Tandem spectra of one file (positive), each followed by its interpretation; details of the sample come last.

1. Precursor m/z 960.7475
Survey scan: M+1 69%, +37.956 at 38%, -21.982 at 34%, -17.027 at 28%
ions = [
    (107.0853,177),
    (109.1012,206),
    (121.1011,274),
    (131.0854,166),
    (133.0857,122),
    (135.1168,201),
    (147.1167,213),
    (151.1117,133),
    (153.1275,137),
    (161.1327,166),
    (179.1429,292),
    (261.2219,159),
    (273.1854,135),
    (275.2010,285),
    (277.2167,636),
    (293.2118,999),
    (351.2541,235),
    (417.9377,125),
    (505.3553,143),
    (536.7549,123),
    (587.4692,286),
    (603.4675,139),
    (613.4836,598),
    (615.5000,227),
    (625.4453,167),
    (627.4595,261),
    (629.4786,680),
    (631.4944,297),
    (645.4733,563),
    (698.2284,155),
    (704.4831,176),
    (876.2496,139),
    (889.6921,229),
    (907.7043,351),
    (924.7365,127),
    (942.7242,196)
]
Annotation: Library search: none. No confident formula. Small ions: 161.1327 C12H17+, 153.1275 C10H17O+, 151.1117 C10H15O+, 147.1167 C11H15+, 135.1168 C10H15+, 131.0854 C10H11+, 109.1012 C8H13+, 107.0853 C8H11+. Elutes at 5.3 min. Collision energy 35.

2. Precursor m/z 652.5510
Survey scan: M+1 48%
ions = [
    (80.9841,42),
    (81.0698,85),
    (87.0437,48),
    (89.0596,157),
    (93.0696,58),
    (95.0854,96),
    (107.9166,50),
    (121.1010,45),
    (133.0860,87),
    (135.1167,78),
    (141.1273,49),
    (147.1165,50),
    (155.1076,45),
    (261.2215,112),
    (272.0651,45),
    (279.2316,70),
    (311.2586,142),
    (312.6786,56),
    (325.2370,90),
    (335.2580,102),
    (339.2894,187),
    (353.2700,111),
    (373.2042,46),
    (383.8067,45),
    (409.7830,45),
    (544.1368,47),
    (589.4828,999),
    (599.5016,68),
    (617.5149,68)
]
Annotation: Ion formula probably C39H74NO6+. Elutes at 5.3 min. Collision energy 35.
Annotated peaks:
  81.0698 C6H9+
  87.0437 C4H7O2+
  93.0696 C7H9+
  95.0854 C7H11+
  135.1167 C10H15+
  141.1273 C9H17O+
  147.1165 C11H15+
  261.2215 C18H29O+
  279.2316 C18H31O2+
  311.2586 C19H35O3+
  325.2370 C19H33O4+
  335.2580 C21H35O3+
  339.2894 C21H39O3+
  353.2700 C21H37O4+
  589.4828 C37H65O5+
  599.5016 C39H67O4+
  617.5149 C39H69O5+

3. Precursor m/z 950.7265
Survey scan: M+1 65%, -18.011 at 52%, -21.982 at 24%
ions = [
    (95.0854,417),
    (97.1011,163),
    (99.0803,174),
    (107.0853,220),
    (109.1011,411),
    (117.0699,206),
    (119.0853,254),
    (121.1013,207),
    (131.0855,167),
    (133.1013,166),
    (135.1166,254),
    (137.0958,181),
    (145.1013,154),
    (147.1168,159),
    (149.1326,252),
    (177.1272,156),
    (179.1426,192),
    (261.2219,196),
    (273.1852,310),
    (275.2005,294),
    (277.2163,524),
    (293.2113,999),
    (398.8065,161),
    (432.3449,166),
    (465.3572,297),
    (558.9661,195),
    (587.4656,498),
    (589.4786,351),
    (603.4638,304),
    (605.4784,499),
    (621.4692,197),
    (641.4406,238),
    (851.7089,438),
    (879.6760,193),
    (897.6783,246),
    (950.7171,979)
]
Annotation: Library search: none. No confident formula. Small ions: 149.1326 C11H17+, 147.1168 C11H15+, 145.1013 C11H13+, 135.1166 C10H15+, 131.0855 C10H11+, 119.0853 C9H11+, 117.0699 C9H9+, 109.1011 C8H13+, 107.0853 C8H11+, 97.1011 C7H13+, 95.0854 C7H11+. Elutes at 5.3 min. Collision energy 35.

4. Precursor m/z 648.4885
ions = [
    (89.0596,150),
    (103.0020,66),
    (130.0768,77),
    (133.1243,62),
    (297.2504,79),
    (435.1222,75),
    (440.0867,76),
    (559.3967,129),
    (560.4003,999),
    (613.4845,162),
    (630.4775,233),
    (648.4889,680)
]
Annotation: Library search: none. No confident formula. Small ions: 103.0020 C3H3O4+, 89.0596 C4H9O2+. Often a marker: 89.0596 (polyethylene glycol unit); isomers are possible. The spectrum may be mixed. Elutes at 5.3 min. Collision energy 35.

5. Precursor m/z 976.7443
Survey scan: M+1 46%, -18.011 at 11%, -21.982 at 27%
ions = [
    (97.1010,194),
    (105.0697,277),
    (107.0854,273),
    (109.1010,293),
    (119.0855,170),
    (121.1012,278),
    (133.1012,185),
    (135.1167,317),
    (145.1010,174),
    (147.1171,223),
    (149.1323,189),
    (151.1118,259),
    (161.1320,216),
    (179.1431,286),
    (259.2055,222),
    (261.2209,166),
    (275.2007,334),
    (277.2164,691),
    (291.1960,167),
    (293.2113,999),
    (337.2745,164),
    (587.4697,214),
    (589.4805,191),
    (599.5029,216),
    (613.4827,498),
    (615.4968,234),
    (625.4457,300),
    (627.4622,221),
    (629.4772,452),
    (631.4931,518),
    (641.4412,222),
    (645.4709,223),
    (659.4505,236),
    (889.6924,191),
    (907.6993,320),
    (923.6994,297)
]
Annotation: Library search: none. No confident formula. Small ions: 161.1320 C12H17+, 151.1118 C10H15O+, 149.1323 C11H17+, 147.1171 C11H15+, 145.1010 C11H13+, 135.1167 C10H15+, 119.0855 C9H11+, 109.1010 C8H13+, 107.0854 C8H11+, 105.0697 C8H9+, 97.1010 C7H13+. Elutes at 5.3 min. Collision energy 35.

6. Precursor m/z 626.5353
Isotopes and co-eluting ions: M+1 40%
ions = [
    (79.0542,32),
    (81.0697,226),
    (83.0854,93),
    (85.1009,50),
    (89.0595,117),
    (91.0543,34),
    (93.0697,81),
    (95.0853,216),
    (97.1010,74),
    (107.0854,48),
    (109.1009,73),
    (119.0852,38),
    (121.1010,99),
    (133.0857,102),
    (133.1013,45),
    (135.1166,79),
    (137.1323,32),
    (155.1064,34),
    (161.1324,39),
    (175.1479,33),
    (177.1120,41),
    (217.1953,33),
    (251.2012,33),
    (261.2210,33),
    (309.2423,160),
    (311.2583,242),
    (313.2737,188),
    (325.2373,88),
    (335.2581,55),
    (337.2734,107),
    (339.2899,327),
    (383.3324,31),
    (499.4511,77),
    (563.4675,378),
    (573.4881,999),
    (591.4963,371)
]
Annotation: Ion C37H72NO6+, likely [M+NH4]+ of C37H68O6; structure open. Elutes at 5.3 min. Collision energy 35.
Annotated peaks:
  81.0697 C6H9+
  83.0854 C6H11+
  85.1009 C6H13+
  93.0697 C7H9+
  95.0853 C7H11+
  97.1010 C7H13+
  107.0854 C8H11+
  109.1009 C8H13+
  135.1166 C10H15+
  309.2423 C19H33O3+
  311.2583 C19H35O3+
  313.2737 C19H37O3+
  325.2373 C19H33O4+
  335.2581 C21H35O3+
  337.2734 C21H37O3+
  339.2899 C21H39O3+
  499.4511 C34H59O2+
  563.4675 C35H63O5+
  573.4881 C37H65O4+
  591.4963 C37H67O5+

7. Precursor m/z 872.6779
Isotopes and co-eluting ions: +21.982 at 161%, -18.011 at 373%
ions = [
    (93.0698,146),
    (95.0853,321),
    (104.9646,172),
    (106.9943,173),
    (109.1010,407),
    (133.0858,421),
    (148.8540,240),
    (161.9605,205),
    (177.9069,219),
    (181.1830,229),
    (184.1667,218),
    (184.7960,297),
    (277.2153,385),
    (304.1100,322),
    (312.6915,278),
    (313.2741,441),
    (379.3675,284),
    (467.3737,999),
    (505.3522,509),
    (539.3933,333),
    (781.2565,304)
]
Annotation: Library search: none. No confident formula. Small ions: 109.1010 C8H13+, 95.0853 C7H11+, 93.0698 C7H9+. Elutes at 5.4 min. Collision energy 35.

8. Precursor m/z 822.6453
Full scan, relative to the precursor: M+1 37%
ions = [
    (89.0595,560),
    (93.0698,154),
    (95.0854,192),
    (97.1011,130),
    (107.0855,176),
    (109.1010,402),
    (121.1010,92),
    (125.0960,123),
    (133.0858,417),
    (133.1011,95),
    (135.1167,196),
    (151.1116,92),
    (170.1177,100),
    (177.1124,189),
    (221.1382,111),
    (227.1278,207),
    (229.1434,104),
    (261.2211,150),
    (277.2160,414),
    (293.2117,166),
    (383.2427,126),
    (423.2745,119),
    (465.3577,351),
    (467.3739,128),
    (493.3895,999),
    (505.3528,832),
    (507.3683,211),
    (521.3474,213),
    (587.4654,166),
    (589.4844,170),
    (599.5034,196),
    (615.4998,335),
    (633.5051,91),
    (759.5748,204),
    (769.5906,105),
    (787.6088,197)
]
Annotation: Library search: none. No confident formula. Precursor loses H2O + NH3 to 787.6088. Small ions: 170.1177 C9H16NO2+, 151.1116 C10H15O+, 135.1167 C10H15+, 125.0960 C8H13O+, 109.1010 C8H13+, 107.0855 C8H11+, 97.1011 C7H13+, 95.0854 C7H11+, 93.0698 C7H9+, 89.0595 C4H9O2+. Often a marker: 89.0595 (polyethylene glycol unit); isomers are possible. Elutes at 5.3 min. Collision energy 35.

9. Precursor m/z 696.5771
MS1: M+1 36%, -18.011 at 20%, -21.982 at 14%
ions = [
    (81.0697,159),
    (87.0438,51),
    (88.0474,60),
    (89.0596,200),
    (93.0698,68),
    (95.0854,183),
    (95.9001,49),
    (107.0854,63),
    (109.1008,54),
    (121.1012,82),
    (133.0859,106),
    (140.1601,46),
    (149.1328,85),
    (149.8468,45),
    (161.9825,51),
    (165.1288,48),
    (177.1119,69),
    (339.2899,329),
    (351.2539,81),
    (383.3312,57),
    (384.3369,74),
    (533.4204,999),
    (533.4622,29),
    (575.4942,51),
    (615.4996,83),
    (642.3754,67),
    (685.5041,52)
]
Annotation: Ion formula probably C41H78NO7+. A better scan would help confirm this. Much of the strong signal is not assigned to this ion. Elutes at 5.4 min. Collision energy 35.

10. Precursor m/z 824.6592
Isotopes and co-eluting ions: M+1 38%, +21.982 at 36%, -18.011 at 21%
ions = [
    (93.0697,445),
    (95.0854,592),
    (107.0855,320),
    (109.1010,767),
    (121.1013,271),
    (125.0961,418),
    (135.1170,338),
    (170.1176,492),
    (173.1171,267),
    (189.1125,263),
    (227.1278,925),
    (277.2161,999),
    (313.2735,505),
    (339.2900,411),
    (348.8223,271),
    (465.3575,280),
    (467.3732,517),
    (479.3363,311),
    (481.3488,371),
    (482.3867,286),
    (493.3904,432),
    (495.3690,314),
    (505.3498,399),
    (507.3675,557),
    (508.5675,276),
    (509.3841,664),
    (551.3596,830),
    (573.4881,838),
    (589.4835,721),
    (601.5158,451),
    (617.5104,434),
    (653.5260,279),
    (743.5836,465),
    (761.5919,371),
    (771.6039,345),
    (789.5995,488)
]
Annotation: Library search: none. No confident formula. Small ions: 170.1176 C9H16NO2+, 135.1170 C10H15+, 125.0961 C8H13O+, 109.1010 C8H13+, 107.0855 C8H11+, 95.0854 C7H11+, 93.0697 C7H9+. Elutes at 5.4 min. Collision energy 35.

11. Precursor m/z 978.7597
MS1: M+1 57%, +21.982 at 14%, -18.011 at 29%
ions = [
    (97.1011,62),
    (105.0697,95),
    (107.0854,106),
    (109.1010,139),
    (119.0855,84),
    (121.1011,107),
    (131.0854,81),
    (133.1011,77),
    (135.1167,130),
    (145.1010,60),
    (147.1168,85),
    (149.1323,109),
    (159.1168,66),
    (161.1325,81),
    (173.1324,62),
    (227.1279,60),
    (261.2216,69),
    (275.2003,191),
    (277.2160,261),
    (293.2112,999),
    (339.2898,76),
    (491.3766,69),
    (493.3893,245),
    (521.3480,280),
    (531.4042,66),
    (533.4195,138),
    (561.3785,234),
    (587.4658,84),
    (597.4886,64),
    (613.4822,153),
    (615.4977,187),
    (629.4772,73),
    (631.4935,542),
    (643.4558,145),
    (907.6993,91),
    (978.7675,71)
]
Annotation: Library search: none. No confident formula. Small ions: 173.1324 C13H17+, 161.1325 C12H17+, 159.1168 C12H15+, 149.1323 C11H17+, 147.1168 C11H15+, 145.1010 C11H13+, 135.1167 C10H15+, 131.0854 C10H11+, 119.0855 C9H11+, 109.1010 C8H13+, 107.0854 C8H11+, 105.0697 C8H9+, 97.1011 C7H13+. Elutes at 5.3 min. Collision energy 35.

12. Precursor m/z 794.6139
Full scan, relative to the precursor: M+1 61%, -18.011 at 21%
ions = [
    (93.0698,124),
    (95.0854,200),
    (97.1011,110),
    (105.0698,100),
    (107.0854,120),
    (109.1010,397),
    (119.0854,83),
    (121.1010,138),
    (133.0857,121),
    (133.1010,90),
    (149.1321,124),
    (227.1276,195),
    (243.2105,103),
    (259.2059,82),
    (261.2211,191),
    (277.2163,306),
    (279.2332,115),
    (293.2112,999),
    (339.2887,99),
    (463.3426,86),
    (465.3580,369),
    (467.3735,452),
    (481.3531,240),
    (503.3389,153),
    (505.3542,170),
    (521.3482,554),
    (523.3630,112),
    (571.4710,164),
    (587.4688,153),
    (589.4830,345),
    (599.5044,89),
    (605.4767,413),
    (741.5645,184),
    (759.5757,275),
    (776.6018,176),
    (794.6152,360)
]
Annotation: Ion formula probably C46H84NO9+. Elutes at 5.3 min. Collision energy 35.
Annotated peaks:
  93.0698 C7H9+
  95.0854 C7H11+
  97.1011 C7H13+
  105.0698 C8H9+
  107.0854 C8H11+
  109.1010 C8H13+
  119.0854 C9H11+
  149.1321 C11H17+
  227.1276 C12H19O4+
  243.2105 C18H27+
  259.2059 C18H27O+
  261.2211 C18H29O+
  277.2163 C18H29O2+
  293.2112 C18H29O3+
  339.2887 C21H39O3+
  463.3426 C28H47O5+
  465.3580 C28H49O5+
  467.3735 C28H51O5+
  481.3531 C28H49O6+
  505.3542 C30H49O6+
  521.3482 C30H49O7+
  523.3630 C30H51O7+
  571.4710 C37H63O4+
  587.4688 C37H63O5+
  589.4830 C37H65O5+
  599.5044 C39H67O4+
  605.4767 C37H65O6+
  741.5645 C46H77O7+
  759.5757 C46H79O8+
  776.6018 C46H82NO8+
  794.6152 C46H84NO9+ precursor

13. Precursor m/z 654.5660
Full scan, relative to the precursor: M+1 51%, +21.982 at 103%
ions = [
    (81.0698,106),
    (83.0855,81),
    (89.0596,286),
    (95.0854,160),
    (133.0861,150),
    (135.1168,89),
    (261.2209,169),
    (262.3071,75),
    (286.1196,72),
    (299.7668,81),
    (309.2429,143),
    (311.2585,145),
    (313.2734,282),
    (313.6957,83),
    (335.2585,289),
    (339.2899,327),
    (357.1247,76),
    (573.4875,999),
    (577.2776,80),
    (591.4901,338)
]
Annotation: Ion C39H76NO6+, likely [M+NH4]+ of C39H72O6; structure open. Elutes at 5.3 min. Collision energy 35.
Annotated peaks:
  81.0698 C6H9+
  83.0855 C6H11+
  95.0854 C7H11+
  135.1168 C10H15+
  261.2209 C18H29O+
  309.2429 C19H33O3+
  311.2585 C19H35O3+
  313.2734 C19H37O3+
  335.2585 C21H35O3+
  339.2899 C21H39O3+
  573.4875 C37H65O4+

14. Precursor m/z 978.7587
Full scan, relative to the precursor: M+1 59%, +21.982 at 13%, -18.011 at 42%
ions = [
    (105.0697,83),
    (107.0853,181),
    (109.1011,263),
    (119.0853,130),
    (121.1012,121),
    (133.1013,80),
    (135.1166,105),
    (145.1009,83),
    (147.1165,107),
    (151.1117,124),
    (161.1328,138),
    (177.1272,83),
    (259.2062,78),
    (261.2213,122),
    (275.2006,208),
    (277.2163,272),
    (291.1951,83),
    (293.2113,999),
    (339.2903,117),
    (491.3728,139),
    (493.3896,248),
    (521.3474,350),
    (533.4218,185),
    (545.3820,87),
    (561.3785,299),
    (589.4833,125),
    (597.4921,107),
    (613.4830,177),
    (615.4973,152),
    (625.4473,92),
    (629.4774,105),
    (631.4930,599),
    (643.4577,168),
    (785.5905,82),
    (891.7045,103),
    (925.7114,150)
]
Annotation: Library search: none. No confident formula. Small ions: 161.1328 C12H17+, 151.1117 C10H15O+, 147.1165 C11H15+, 145.1009 C11H13+, 135.1166 C10H15+, 119.0853 C9H11+, 109.1011 C8H13+, 107.0853 C8H11+, 105.0697 C8H9+. Elutes at 5.4 min. Collision energy 35.

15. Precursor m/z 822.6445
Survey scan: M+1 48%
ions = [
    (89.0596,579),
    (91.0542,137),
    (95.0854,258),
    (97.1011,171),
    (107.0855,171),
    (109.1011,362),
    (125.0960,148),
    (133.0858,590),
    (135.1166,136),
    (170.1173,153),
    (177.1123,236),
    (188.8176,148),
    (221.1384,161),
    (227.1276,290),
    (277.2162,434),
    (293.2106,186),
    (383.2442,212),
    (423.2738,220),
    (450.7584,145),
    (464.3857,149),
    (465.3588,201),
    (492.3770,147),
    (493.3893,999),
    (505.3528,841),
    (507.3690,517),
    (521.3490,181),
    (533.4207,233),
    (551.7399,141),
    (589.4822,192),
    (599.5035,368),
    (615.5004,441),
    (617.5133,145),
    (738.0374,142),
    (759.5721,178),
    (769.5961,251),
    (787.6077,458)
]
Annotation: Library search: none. No confident formula. Precursor loses H2O + NH3 to 787.6077. Small ions: 135.1166 C10H15+, 125.0960 C8H13O+, 109.1011 C8H13+, 107.0855 C8H11+, 97.1011 C7H13+, 95.0854 C7H11+, 91.0542 C7H7+, 89.0596 C4H9O2+. Often a marker: 89.0596 (polyethylene glycol unit); isomers are possible. Elutes at 5.4 min. Collision energy 35.

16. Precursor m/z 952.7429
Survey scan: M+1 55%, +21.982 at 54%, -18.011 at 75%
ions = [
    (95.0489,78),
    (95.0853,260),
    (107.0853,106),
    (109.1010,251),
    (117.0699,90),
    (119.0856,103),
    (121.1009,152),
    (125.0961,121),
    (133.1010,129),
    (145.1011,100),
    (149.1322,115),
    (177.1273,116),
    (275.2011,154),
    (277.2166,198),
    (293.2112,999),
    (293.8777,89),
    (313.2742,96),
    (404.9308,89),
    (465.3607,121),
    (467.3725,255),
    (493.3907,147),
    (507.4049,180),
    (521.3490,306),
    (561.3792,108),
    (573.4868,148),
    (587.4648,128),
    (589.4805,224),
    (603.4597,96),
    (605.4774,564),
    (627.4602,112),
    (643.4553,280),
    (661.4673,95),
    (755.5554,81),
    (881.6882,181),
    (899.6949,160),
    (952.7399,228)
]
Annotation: Ion formula probably C55H102NO11+. Another ion of the same compound would help confirm this. Elutes at 5.3 min. Collision energy 35.
Annotated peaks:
  95.0489 C6H7O+
  95.0853 C7H11+
  107.0853 C8H11+
  109.1010 C8H13+
  117.0699 C9H9+
  119.0856 C9H11+
  125.0961 C8H13O+
  145.1011 C11H13+
  149.1322 C11H17+
  177.1273 C12H17O+
  275.2011 C18H27O2+
  277.2166 C18H29O2+
  293.2112 C18H29O3+
  313.2742 C19H37O3+
  465.3607 C31H47NO2+•
  467.3725 C28H51O5+
  507.4049 C31H55O5+
  573.4868 C37H65O4+
  587.4648 C37H63O5+
  589.4805 C37H65O5+
  603.4597 C37H63O6+
  605.4774 C37H65O6+
  881.6882 C55H93O8+
  899.6949 C55H95O9+
  952.7399 C55H102NO11+ precursor

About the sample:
Sample origin: Homo sapiens
Acquired on: Obitrap ID-X Tribrid
Decomposition stage: Fresh
Method: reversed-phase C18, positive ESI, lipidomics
Time: 2-10 days (fresh, pre-placement)
Clinical group: deceased body donor
Material: tibial bone
Project: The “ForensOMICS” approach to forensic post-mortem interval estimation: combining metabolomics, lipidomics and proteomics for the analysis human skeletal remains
